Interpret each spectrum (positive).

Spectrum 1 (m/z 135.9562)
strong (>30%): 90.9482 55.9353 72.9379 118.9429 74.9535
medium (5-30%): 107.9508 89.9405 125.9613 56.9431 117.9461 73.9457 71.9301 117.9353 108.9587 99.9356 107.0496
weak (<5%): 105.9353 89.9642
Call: Reads as inorganic or metal-containing ion. Retention 1.6 min.

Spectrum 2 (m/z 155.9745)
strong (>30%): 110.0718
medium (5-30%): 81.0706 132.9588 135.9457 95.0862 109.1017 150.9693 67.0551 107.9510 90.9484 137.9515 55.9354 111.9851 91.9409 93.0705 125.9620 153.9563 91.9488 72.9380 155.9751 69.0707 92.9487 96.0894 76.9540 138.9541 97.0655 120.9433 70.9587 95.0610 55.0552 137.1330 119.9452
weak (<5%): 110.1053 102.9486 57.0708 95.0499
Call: Reads as inorganic or metal-containing ion. This scan alone may not settle the call. Retention 1.6 min.

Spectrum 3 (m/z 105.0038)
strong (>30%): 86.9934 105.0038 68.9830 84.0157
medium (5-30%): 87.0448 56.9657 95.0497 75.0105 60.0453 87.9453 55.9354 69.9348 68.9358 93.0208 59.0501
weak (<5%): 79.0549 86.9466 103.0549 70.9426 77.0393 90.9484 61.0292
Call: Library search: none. No formula scored well. Losses from the precursor: H2O to 86.9934, 2 H2O to 68.9830. Retention 1.7 min.

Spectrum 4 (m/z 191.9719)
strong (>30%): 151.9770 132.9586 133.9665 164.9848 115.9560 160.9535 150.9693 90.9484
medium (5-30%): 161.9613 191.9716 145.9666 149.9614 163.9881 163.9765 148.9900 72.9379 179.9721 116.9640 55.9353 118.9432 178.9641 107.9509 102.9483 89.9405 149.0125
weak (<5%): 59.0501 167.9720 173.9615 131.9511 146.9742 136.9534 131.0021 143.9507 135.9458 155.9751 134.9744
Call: Reads as inorganic or metal-containing ion. Retention 1.7 min.

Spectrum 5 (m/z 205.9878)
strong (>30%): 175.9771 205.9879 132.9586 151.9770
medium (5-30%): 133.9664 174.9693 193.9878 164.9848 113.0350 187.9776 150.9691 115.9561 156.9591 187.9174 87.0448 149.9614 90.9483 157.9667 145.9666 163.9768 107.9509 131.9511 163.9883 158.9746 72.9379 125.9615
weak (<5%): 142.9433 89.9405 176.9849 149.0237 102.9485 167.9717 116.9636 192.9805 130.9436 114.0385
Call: Reads as inorganic or metal-containing ion. Retention 1.7 min.

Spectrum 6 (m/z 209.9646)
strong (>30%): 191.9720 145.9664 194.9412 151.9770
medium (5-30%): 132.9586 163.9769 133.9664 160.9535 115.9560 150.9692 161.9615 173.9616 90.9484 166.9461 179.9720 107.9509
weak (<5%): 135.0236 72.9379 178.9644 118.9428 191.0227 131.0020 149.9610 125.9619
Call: Reads as inorganic or metal-containing ion. Retention 1.7 min.

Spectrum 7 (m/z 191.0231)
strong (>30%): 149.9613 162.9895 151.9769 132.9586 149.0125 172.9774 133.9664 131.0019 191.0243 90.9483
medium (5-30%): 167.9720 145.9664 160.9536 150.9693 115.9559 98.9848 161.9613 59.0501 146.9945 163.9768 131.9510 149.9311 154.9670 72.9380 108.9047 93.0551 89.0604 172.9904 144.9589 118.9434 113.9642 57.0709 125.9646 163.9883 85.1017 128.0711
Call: Reads as inorganic or metal-containing ion. Retention 1.7 min.

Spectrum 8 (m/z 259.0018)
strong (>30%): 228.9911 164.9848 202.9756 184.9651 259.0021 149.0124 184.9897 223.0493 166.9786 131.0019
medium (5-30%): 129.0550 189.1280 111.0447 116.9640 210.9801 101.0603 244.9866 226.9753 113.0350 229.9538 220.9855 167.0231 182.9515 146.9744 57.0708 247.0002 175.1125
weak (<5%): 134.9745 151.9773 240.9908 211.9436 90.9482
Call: Reads as iron adduct ion (FeC7H11N2O5+). Retention 1.7 min.

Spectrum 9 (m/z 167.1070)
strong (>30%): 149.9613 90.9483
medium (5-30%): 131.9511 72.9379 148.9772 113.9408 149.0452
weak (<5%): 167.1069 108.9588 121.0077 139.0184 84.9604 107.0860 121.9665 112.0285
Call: C10H15O2+; most likely C10H14O2 as [M+H]+. No structure assigned. Some main peaks are unassigned, so the spectrum may be mixed. Retention 1.7 min.

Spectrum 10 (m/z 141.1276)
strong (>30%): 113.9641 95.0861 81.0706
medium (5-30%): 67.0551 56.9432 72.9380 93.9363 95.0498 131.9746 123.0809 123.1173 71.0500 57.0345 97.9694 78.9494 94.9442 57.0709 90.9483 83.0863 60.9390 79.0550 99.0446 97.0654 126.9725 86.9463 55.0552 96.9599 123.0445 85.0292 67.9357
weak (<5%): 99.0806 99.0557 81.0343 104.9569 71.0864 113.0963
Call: C9H17O+; most likely C9H16O as [M+H]+. No structure assigned. Some main peaks are unassigned, so the spectrum may be mixed. Retention 1.7 min.

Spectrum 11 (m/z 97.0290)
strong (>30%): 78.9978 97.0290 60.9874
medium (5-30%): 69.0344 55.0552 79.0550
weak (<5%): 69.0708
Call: Tentative composition C5H5O2+. This spectrum alone may not be enough to confirm it. Retention 1.7 min.

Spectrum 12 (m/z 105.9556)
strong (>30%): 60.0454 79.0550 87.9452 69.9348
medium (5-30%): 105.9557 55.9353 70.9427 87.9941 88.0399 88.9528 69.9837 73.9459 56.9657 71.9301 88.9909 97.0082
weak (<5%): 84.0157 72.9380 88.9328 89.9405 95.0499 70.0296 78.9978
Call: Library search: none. No formula scored well. Losses from the precursor: H2O to 87.9452, 2 H2O to 69.9348. Retention 1.8 min.

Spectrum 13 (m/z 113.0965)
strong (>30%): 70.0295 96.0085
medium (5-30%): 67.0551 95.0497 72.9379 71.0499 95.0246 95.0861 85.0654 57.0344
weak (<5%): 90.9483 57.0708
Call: C7H13O+; most likely C7H12O as [M+H]+. No structure assigned. Retention 1.8 min.

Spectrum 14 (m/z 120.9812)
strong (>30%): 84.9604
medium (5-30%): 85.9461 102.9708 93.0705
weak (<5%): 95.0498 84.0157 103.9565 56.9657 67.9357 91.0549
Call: Reads as calcium adduct ion (CaCH5O4+). Retention 1.8 min.

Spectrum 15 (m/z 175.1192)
strong (>30%): 175.1199 [precursor] 116.0711 [C5H10NO2+ from *CCCC(N)C(=O)O] 70.0660 [C4H8N+] 60.0566
medium (5-30%): 158.0927 [C6H12N3O2+] 130.0979 [C5H12N3O+] 126.9558 156.9772 132.9586 159.0773 116.9722 111.0445 133.9506 146.9737
weak (<5%): 157.9754 112.0871 [C5H10N3+] 113.0347 157.1111 72.0817 [C4H10N+] 129.0744 144.9669 131.9962 157.9523 133.0354 112.9769 88.9533 101.0243 143.0710 113.0719 [C5H9N2O+] 101.0607 90.9485 133.9607 131.0863 115.0760 150.9696 55.9354
Call: Likely Arginine, NC(N)=NCCCC(N)C(=O)O (C6H14N4O2, [M+H]+). Likely class: Carboxylic acids and derivatives. Retention 1.8 min.
Candidates for C6H14N4O2 [M+H]+, with the chance of each: Arginine, NC(N)=NCCCC(N)C(=O)O 83%; other 17%

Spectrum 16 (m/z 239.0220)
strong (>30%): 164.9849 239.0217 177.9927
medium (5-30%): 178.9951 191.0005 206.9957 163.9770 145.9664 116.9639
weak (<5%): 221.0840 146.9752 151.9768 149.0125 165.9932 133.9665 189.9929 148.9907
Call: Reads as iron adduct ion (FeC6H15O6+). Retention 1.8 min.

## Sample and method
Source: Mus musculus
Instrument: Q-Exactive
Study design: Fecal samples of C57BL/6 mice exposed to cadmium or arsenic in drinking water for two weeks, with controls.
Sample metadata: method: nanoLC Q-Exactive positive DDA; strain: C57BL/6; material: feces; medium: drinking water; time: 2 weeks exposure
Project: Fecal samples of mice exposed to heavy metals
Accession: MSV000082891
